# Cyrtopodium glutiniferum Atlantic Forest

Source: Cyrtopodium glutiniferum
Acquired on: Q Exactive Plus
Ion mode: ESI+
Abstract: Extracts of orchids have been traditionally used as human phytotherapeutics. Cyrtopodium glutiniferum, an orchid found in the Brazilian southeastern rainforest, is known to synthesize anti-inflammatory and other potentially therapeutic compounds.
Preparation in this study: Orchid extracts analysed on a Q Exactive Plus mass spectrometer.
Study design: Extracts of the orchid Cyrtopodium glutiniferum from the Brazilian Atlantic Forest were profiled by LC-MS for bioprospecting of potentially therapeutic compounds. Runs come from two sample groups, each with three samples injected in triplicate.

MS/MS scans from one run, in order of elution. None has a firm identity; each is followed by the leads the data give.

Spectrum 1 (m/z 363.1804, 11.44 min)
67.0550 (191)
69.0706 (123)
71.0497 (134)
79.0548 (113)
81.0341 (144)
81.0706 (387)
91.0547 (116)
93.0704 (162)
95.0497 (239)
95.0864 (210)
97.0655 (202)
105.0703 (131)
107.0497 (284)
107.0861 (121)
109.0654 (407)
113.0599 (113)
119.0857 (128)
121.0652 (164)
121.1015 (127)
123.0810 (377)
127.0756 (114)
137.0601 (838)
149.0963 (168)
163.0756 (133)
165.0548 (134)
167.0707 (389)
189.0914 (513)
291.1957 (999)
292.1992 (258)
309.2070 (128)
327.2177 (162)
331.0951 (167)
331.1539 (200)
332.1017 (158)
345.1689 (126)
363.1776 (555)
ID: By mass alone: 149.0963 C10H13O+, 127.0756 C7H11O2+, 123.0810 C8H11O+, 121.1015 C9H13+, 121.0652 C8H9O+, 119.0857 C9H11+, 113.0599 C6H9O2+, 109.0654 C7H9O+, 107.0861 C8H11+, 107.0497 C7H7O+, 105.0703 C8H9+, 97.0655 C6H9O+, 95.0497 C6H7O+, 93.0704 C7H9+, 91.0547 C7H7+, 81.0706 C6H9+, 81.0341 C5H5O+, 79.0548 C6H7+, 71.0497 C4H7O+, 69.0706 C5H9+.

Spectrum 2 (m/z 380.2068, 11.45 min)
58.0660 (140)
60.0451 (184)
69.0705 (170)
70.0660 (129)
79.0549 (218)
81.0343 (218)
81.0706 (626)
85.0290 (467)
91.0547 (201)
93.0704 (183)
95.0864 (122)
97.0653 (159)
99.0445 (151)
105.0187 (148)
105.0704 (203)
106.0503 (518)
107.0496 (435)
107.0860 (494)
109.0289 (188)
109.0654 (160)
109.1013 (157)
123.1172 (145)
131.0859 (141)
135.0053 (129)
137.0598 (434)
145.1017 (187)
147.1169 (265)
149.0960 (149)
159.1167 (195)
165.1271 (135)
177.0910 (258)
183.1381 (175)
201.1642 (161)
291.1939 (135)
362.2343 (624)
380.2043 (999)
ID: By mass alone: 145.1017 C11H13+, 131.0859 C10H11+, 123.1172 C9H15+, 109.1013 C8H13+, 109.0654 C7H9O+, 109.0289 C6H5O2+, 107.0860 C8H11+, 107.0496 C7H7O+, 106.0503 C3H8NO3+, 105.0704 C8H9+, 105.0187 C3H5O4+, 99.0445 C5H7O2+, 97.0653 C6H9O+, 95.0864 C7H11+, 93.0704 C7H9+, 91.0547 C7H7+, 85.0290 C4H5O2+, 81.0706 C6H9+, 81.0343 C5H5O+, 79.0549 C6H7+, 69.0705 C5H9+, 60.0451 C2H6NO+. Often a marker: 91.0547 (benzyl or tropylium); isomers are possible.

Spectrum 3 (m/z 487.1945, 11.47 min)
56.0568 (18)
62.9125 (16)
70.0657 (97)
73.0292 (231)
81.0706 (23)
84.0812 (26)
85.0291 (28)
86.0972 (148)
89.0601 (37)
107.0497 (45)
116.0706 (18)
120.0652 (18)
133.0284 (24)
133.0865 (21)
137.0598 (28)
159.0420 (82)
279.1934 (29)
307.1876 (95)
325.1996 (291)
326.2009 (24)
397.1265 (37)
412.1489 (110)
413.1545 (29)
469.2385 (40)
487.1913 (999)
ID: By mass alone: 133.0865 C6H13O3+, 107.0497 C7H7O+, 89.0601 C4H9O2+, 86.0972 C5H12N+, 85.0291 C4H5O2+, 84.0812 C5H10N+, 81.0706 C6H9+, 73.0292 C3H5O2+, 70.0657 C4H8N+. Often a marker: 86.0972 (leucine or isoleucine immonium), 70.0657 (proline immonium); isomers are possible.

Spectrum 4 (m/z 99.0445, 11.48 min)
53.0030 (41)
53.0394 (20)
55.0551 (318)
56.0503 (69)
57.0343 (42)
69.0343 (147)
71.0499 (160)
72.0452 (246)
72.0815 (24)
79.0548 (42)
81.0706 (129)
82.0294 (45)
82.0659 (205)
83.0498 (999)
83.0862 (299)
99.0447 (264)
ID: Likely formula C5H6O2 ([M+H]+, ion C5H7O2+).

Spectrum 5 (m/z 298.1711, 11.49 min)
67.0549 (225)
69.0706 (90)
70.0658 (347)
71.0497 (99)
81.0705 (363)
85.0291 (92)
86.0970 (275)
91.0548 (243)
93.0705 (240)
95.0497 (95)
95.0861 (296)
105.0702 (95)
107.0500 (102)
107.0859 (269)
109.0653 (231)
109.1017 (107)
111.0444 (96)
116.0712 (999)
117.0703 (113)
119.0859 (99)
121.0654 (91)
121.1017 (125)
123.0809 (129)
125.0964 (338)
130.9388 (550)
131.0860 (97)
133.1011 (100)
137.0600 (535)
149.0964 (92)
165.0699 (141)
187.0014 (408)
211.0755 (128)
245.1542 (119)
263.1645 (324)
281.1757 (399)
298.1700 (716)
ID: By mass alone: 95.0861 C7H11+, 95.0497 C6H7O+, 93.0705 C7H9+, 91.0548 C7H7+, 86.0970 C5H12N+, 85.0291 C4H5O2+, 81.0705 C6H9+, 71.0497 C4H7O+, 70.0658 C4H8N+, 69.0706 C5H9+, 67.0549 C5H7+. Often a marker: 91.0548 (benzyl or tropylium), 86.0970 (leucine or isoleucine immonium), 70.0658 (proline immonium); isomers are possible.

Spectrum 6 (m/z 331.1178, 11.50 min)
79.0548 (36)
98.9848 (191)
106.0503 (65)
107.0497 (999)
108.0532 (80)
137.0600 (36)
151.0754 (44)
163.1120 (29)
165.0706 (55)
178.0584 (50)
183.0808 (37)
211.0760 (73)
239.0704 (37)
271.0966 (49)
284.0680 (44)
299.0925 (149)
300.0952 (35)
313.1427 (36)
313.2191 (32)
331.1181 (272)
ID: Likely formula C18H18O6 ([M+H]+, ion C18H19O6+). A better scan would help confirm this.
Peak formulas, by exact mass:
  m/z 107.0497 C7H7O+
  m/z 151.0754 C9H11O2+
  m/z 165.0706 C13H9+
  m/z 211.0760 C14H11O2+
  m/z 299.0925 C17H15O5+ (CH4O lost)
  m/z 331.1181 precursor

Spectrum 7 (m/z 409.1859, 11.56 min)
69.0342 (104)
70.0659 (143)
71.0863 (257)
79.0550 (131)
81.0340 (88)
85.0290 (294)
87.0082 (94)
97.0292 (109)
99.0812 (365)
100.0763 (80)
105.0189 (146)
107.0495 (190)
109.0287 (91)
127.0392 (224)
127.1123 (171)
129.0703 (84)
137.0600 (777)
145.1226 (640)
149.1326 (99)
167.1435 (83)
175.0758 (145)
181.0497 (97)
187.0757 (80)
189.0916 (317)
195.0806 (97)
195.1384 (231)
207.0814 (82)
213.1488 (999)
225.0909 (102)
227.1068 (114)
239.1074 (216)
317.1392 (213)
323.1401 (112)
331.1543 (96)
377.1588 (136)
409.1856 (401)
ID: By mass alone: 167.1435 C11H19O+, 149.1326 C11H17+, 145.1226 C8H17O2+, 129.0703 C10H9+, 127.1123 C8H15O+, 127.0392 C6H7O3+, 109.0287 C6H5O2+, 107.0495 C7H7O+, 105.0189 C3H5O4+, 100.0763 C5H10NO+, 99.0812 C6H11O+, 97.0292 C5H5O2+, 87.0082 C3H3O3+, 85.0290 C4H5O2+, 81.0340 C5H5O+, 79.0550 C6H7+, 71.0863 C5H11+, 69.0342 C4H5O+.

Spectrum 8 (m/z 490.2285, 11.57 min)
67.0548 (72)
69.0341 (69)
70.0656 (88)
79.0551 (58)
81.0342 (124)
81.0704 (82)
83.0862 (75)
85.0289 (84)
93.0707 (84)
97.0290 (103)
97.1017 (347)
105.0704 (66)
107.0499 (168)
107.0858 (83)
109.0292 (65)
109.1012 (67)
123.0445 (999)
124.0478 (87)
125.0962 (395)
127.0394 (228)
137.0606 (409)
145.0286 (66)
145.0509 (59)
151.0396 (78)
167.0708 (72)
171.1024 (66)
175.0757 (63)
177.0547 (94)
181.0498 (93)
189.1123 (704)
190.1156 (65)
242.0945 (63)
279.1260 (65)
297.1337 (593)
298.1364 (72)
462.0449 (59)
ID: By mass alone: 171.1024 C9H15O3+, 137.0606 C8H9O2+, 127.0394 C6H7O3+, 125.0962 C8H13O+, 123.0445 C7H7O2+, 109.1012 C8H13+, 109.0292 C6H5O2+, 107.0858 C8H11+, 107.0499 C7H7O+, 105.0704 C8H9+, 97.1017 C7H13+, 97.0290 C5H5O2+, 93.0707 C7H9+, 85.0289 C4H5O2+, 83.0862 C6H11+, 81.0704 C6H9+, 81.0342 C5H5O+, 70.0656 C4H8N+, 69.0341 C4H5O+, 67.0548 C5H7+.

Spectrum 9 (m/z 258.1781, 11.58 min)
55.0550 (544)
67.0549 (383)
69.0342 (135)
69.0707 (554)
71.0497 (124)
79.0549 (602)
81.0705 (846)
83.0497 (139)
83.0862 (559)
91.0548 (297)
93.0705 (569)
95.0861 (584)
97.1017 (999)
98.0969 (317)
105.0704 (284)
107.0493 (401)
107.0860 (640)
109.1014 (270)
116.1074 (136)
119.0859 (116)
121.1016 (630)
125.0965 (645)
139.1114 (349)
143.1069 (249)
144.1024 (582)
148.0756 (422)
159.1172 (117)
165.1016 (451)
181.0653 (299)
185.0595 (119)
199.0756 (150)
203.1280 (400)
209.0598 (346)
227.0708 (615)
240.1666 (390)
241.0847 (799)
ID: By mass alone: 116.1074 C6H14NO+.

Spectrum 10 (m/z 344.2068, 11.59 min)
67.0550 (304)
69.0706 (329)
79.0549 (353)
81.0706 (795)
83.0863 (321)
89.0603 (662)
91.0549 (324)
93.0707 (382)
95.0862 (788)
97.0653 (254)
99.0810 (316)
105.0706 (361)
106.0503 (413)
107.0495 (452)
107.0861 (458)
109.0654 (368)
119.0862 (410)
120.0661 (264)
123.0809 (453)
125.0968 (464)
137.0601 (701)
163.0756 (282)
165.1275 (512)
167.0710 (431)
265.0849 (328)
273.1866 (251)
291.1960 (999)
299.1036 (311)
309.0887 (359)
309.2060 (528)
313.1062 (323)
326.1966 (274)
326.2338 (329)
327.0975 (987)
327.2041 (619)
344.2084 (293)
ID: Likely formula C17H29NO6 ([M+H]+, ion C17H30NO6+).
Peak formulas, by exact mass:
  m/z 67.0550 C5H7+
  m/z 69.0706 C5H9+
  m/z 79.0549 C6H7+
  m/z 81.0706 C6H9+
  m/z 83.0863 C6H11+
  m/z 89.0603 C4H9O2+
  m/z 91.0549 C7H7+
  m/z 93.0707 C7H9+
  m/z 95.0862 C7H11+
  m/z 97.0653 C6H9O+
  m/z 99.0810 C6H11O+
  m/z 105.0706 C8H9+
  m/z 106.0503 C3H8NO3+
  m/z 107.0495 C7H7O+
  m/z 107.0861 C8H11+
  m/z 109.0654 C7H9O+
  m/z 119.0862 C9H11+
  m/z 120.0661 C4H10NO3+
  m/z 123.0809 C8H11O+
  m/z 125.0968 C8H13O+
  m/z 137.0601 C8H9O2+
  m/z 163.0756 C10H11O2+
  m/z 165.1275 C11H17O+
  m/z 167.0710 C9H11O3+
  m/z 344.2084 precursor

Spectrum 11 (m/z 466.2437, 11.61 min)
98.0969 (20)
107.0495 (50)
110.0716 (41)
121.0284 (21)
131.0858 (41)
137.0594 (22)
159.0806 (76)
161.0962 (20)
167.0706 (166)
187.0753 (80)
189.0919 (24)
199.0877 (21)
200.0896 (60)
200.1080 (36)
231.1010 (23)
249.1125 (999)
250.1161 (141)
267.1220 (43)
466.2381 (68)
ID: Tentative composition C24H36NO8+.
Peak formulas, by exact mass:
  m/z 107.0495 C7H7O+
  m/z 131.0858 C10H11+
  m/z 159.0806 C11H11O+
  m/z 167.0706 C9H11O3+
  m/z 187.0753 C12H11O2+
  m/z 249.1125 C14H17O4+

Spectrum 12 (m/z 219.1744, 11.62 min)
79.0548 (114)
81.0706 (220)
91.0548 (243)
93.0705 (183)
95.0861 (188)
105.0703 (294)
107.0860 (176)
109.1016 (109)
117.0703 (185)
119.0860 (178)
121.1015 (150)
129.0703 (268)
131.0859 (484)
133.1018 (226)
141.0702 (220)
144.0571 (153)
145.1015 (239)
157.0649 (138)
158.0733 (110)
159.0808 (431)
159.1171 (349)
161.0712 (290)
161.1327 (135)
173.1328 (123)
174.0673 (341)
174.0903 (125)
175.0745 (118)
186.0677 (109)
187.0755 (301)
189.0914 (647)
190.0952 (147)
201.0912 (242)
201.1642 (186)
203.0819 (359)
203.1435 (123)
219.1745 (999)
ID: The ion is C15H23O+.
Peak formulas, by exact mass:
  m/z 79.0548 C6H7+
  m/z 81.0706 C6H9+
  m/z 91.0548 C7H7+
  m/z 93.0705 C7H9+
  m/z 95.0861 C7H11+
  m/z 105.0703 C8H9+
  m/z 107.0860 C8H11+
  m/z 109.1016 C8H13+
  m/z 117.0703 C9H9+
  m/z 119.0860 C9H11+
  m/z 121.1015 C9H13+ (C6H10O lost)
  m/z 131.0859 C10H11+ (C5H12O lost)
  m/z 133.1018 C10H13+ (C5H10O lost)
  m/z 145.1015 C11H13+ (C4H10O lost)
  m/z 159.1171 C12H15+ (C3H8O lost)
  m/z 161.1327 C12H17+ (C3H6O lost)
  m/z 173.1328 C13H17+ (C2H6O lost)
  m/z 201.1642 C15H21+ (H2O lost)
  m/z 203.1435 C14H19O+ (CH4 lost)
  m/z 219.1745 precursor

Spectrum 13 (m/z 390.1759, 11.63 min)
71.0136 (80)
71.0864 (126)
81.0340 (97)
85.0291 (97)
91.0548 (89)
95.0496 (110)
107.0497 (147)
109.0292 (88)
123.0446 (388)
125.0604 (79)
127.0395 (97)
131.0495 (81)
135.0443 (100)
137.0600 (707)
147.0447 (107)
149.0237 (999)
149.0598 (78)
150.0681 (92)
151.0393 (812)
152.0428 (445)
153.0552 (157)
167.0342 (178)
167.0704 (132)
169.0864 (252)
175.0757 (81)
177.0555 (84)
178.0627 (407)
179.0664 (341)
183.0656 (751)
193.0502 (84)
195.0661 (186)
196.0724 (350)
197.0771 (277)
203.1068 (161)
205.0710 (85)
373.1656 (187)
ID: Likely formula C17H24O9 ([M+NH4]+, ion C17H28NO9+).
Peak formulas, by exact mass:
  m/z 71.0136 C3H3O2+
  m/z 71.0864 C5H11+
  m/z 81.0340 C5H5O+
  m/z 85.0291 C4H5O2+
  m/z 91.0548 C7H7+
  m/z 95.0496 C6H7O+
  m/z 107.0497 C7H7O+
  m/z 109.0292 C6H5O2+
  m/z 123.0446 C7H7O2+
  m/z 125.0604 C7H9O2+
  m/z 127.0395 C6H7O3+
  m/z 131.0495 C9H7O+
  m/z 135.0443 C8H7O2+
  m/z 137.0600 C8H9O2+
  m/z 147.0447 C9H7O2+
  m/z 149.0237 C8H5O3+
  m/z 149.0598 C9H9O2+
  m/z 151.0393 C8H7O3+
  m/z 153.0552 C8H9O3+
  m/z 167.0342 C8H7O4+
  m/z 167.0704 C9H11O3+
  m/z 169.0864 C9H13O3+
  m/z 175.0757 C11H11O2+
  m/z 177.0555 C10H9O3+
  m/z 178.0627 C10H10O3+•
  m/z 183.0656 C9H11O4+
  m/z 193.0502 C10H9O4+
  m/z 195.0661 C10H11O4+
  m/z 203.1068 C13H15O2+
  m/z 205.0710 C8H13O6+

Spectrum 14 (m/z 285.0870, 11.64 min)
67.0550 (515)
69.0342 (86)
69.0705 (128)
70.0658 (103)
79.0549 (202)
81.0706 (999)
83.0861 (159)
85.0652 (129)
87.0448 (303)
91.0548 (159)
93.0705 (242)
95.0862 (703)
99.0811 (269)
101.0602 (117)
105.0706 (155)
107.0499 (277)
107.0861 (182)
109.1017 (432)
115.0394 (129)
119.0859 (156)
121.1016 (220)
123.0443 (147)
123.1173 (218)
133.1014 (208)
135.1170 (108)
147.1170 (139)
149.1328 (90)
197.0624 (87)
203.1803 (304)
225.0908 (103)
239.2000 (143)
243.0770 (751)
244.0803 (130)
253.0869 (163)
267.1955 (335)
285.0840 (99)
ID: Tentative formulas, best first: C15H13N2O4+ (score 0.54, explains 82%). Top candidate: [M+H]+ of C15H12N2O4. Under C15H13N2O4+: fragment formulas: 243.0770 C13H11N2O3+, 123.0443 C7H7O2+, 115.0394 C5H7O3+, 107.0499 C7H7O+, 105.0706 C8H9+, 93.0705 C7H9+, 91.0548 C7H7+, 87.0448 C4H7O2+, 79.0549 C6H7+, 69.0342 C4H5O+, 67.0550 C5H7+. Neutral losses: C2H2O to 243.0770.

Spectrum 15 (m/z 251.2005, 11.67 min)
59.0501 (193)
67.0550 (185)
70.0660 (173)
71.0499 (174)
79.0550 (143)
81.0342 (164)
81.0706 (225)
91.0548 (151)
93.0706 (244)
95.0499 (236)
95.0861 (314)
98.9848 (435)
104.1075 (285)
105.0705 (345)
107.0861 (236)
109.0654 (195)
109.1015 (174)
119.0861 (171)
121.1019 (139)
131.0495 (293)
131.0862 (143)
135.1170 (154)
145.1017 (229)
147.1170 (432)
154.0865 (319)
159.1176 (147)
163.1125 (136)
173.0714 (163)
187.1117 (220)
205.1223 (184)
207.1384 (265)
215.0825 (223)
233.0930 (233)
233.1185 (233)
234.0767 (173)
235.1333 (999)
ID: By mass alone: 163.1125 C11H15O+, 147.1170 C11H15+, 135.1170 C10H15+, 121.1019 C9H13+, 119.0861 C9H11+, 109.1015 C8H13+, 109.0654 C7H9O+, 107.0861 C8H11+, 105.0705 C8H9+, 95.0861 C7H11+, 95.0499 C6H7O+, 93.0706 C7H9+, 91.0548 C7H7+, 81.0706 C6H9+, 81.0342 C5H5O+, 79.0550 C6H7+, 67.0550 C5H7+. Often a marker: 91.0548 (benzyl or tropylium); isomers are possible.
